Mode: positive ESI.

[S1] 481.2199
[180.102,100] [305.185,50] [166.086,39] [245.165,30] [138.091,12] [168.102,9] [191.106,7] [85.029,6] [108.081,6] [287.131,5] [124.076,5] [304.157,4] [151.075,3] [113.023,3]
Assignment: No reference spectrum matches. Formula: undetermined. Fragments with one fitting formula: 138.091 C8H12NO+, 124.076 C7H10NO+, 108.081 C7H10N+, 85.029 C4H5O2+. Observed at 2.5 min.

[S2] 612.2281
[383.149,100](C22H23O6+) [195.117,54](C15H15+) [211.112,52](C15H15O+) [193.101,47](C15H13+) [401.160,24](C22H25O7+) [239.107,15](C16H15O2+) [180.102,10](C10H14NO2+) [305.186,9] [131.049,8](C9H7O+) [384.153,7] [91.054,5](C7H7+) [170.060,4] [209.096,4] [166.087,4] [365.138,3] [85.029,3] [447.347,3] [127.039,3] [196.120,3] [69.034,3]
Assignment: Best ion formula, uncertain: C28H38NO14+. Estimated probability 0.66. Observed at 2.7 min.

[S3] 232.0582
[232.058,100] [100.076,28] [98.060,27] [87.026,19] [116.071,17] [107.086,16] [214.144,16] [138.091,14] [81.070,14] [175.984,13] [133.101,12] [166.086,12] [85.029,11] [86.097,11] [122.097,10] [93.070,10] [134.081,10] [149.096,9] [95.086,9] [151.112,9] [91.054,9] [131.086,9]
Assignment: Best ion formula, uncertain: C10H11NNaO4+. Observed at 2.3 min.

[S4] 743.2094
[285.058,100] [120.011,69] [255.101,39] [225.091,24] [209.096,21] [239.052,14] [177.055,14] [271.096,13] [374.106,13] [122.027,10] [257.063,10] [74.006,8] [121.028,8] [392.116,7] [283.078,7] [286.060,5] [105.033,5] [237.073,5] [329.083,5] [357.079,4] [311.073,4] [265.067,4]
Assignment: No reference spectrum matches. Candidate ion formulas, none certain: C28H44N2O17PS+ (100% of fragment height); C39H39N2O9S2+ (100% of fragment height). Assuming C28H44N2O17PS+: fragments: 392.116 C19H22NO6S+, 374.106 C19H20NO5S+, 239.052 C15H11OS+, 237.073 C16H13S+, 177.055 C10H9O3+, 122.027 C3H8NO2S+, 121.028 C7H5O2+, 120.011 C3H6NO2S+, 105.033 C7H5O+, 74.006 C2H4NS+. Observed at 2.3 min.

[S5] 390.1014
[255.047,100](C15H11O2S+) [301.052,73](C16H13O4S+) [196.088,17](C14H12O+•) [227.053,12](C14H11OS+) [273.058,10](C15H13O3S+) [85.029,7](C4H5O2+) [256.050,7] [228.024,6] [177.164,6] [239.070,5](C15H11O3+) [222.068,5] [195.081,5](C14H11O+) [302.056,5] [373.074,5](C19H17O6S+) [319.063,4](C16H15O5S+) [283.042,4](C16H11O3S+) [177.055,4](C10H9O3+) [390.101,4](C19H20NO6S+ precursor) [200.029,4] [121.101,4] [344.095,4] [327.068,3]
Assignment: Best ion formula, uncertain: C19H20NO6S+. This scan alone may not settle the call. Estimated probability 0.82. Observed at 2.7 min.

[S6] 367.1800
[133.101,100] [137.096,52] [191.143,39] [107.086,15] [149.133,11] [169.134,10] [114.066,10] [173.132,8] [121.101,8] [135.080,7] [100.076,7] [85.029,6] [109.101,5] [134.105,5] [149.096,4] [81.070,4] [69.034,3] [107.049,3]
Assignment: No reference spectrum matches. Candidate ion formulas, none certain: C25H23N2O+ (88% of fragment height); C17H27N4O3S+ (100% of fragment height). Fragments with one fitting formula: 173.132 C13H17+, 169.134 C9H17N2O+, 149.133 C11H17+, 137.096 C9H13O+, 135.080 C9H11O+, 133.101 C10H13+, 121.101 C9H13+, 114.066 C4H8N3O+, 109.101 C8H13+, 107.086 C8H11+, 100.076 C5H10NO+, 85.029 C4H5O2+. Observed at 2.6 min.

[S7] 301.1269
[167.070,100](C9H11O3+) [209.081,20](C11H13O4+) [177.055,11] [227.092,7](C11H15O5+) [180.102,5] [145.134,5] [168.074,4] [97.065,3] [225.076,3]
Assignment: Best ion formula, uncertain: C14H21O7+. Estimated probability 0.73. Observed at 2.3 min.
Ranked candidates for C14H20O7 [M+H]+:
COc1cc(CCC(=O)OCC(O)CO)cc(OC)c1O (in silico) (11%)
something else (89%)

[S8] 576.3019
[400.270,100](C21H38NO6+) [85.029,61](C4H5O2+) [576.302,28](C27H46NO12+ precursor) [311.146,21] [60.081,18](C3H10N+) [401.273,10] [67.055,10](C5H7+) [57.034,9](C3H5O+) [254.081,8](C15H12NO3+) [119.086,7](C9H11+) [144.102,6](C7H14NO2+) [71.049,6](C4H7O+) [93.070,6](C7H9+) [149.096,6](C10H13O+) [121.101,5](C9H13+) [107.086,5](C8H11+) [133.101,5](C10H13+) [180.102,5](C10H14NO2+) [109.101,5](C8H13+) [81.070,5](C6H9+) [185.132,5](C14H17+) [203.143,4](C14H19O+)
Assignment: C27H46NO12+; most likely C27H45NO12 as [M+H]+. No structure assigned. Estimated probability 0.85. Observed at 2.5 min.

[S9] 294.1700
[85.029,100](C4H5O2+) [114.066,50] [294.170,39](C16H24NO4+ precursor) [152.071,18](C8H10NO2+) [105.070,17](C8H9+) [177.139,11] [235.097,11](C13H15O4+) [60.081,10](C3H10N+) [180.102,8](C10H14NO2+) [115.070,4]
Assignment: Best ion formula, uncertain: C16H24NO4+. This ion alone may not settle the call. Estimated probability 0.82. Observed at 2.4 min.

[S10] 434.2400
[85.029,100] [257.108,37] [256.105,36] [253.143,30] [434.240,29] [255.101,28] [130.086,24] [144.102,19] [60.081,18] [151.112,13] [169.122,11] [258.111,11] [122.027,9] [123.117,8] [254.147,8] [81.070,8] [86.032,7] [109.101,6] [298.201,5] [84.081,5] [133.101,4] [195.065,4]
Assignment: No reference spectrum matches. Formula: undetermined. Fragments with one fitting formula: 169.122 C10H17O2+, 151.112 C10H15O+, 144.102 C7H14NO2+, 130.086 C6H12NO2+, 123.117 C9H15+, 109.101 C8H13+, 85.029 C4H5O2+, 81.070 C6H9+, 60.081 C3H10N+. Often a marker: 85.029 (the acylcarnitine marker); isomers are possible. Observed at 2.6 min.

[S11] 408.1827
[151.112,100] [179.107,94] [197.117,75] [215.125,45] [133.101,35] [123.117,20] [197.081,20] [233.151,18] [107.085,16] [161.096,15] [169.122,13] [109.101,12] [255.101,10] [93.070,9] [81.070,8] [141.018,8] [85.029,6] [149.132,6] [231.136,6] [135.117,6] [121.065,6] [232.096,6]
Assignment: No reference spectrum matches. Formula: undetermined. Fragments with one fitting formula: 169.122 C10H17O2+, 151.112 C10H15O+, 149.132 C11H17+, 135.117 C10H15+, 133.101 C10H13+, 123.117 C9H15+, 121.065 C8H9O+, 109.101 C8H13+, 107.085 C8H11+, 93.070 C7H9+, 85.029 C4H5O2+, 81.070 C6H9+. Observed at 2.8 min.

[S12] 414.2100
[120.081,100](C8H10N+) [176.107,64](C11H14NO+) [247.180,61] [221.129,56] [122.096,50](C8H12N+) [238.133,45] [189.040,39](C7H9O6+) [249.123,33] [166.086,29](C9H12NO2+) [164.107,25](C10H14NO+) [267.134,25] [289.190,22] [289.121,18] [74.060,18](C3H8NO+) [293.087,17] [161.045,17](C6H9O5+) [85.029,12](C4H5O2+) [160.061,11](C6H10NO4+) [414.205,9](C18H33NNaO8+ precursor) [186.091,9](C12H12NO+) [231.113,7] [101.042,6]
Assignment: Best ion formula, uncertain: C18H33NNaO8+. This ion alone may not settle the call. Estimated probability 0.66. Observed at 2.7 min.

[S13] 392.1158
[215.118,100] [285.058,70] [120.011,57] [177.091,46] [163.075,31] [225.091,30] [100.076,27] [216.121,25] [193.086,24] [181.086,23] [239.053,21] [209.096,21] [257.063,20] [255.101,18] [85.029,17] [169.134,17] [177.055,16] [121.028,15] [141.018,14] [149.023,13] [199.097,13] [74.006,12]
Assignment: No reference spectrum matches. Formula: undetermined. Fragments with one fitting formula: 169.134 C9H17N2O+, 100.076 C5H10NO+, 85.029 C4H5O2+. Observed at 2.3 min.

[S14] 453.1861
[259.144,100](C15H19N2O2+) [277.155,85](C15H21N2O3+) [175.087,28](C10H11N2O+) [203.082,26](C11H11N2O2+) [231.150,19] [91.054,15](C7H7+) [130.065,9](C9H8N+) [244.094,8] [120.081,7](C8H10N+) [84.081,7](C5H10N+) [146.060,7](C9H8NO+) [260.148,6] [278.158,6] [85.028,4] [141.018,3] [157.076,3]
Assignment: Best ion formula, uncertain: C21H29N2O9+. Estimated probability 0.54. Observed at 2.3 min.

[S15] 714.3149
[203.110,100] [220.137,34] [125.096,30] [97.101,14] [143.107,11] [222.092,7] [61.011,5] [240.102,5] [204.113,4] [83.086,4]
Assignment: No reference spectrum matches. Formula: undetermined. Fragments with one fitting formula: 143.107 C8H15O2+, 125.096 C8H13O+, 97.101 C7H13+. Observed at 2.8 min.

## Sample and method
Sample origin: Homo sapiens
MS platform: Q Exactive
Material: urine
Method: C18 positive ESI, Q Exactive
Clinical group: healthy
Extract: methanol
Data set: Amerindians UrbanizationGradient
Keywords: feces, urine, skin, urban
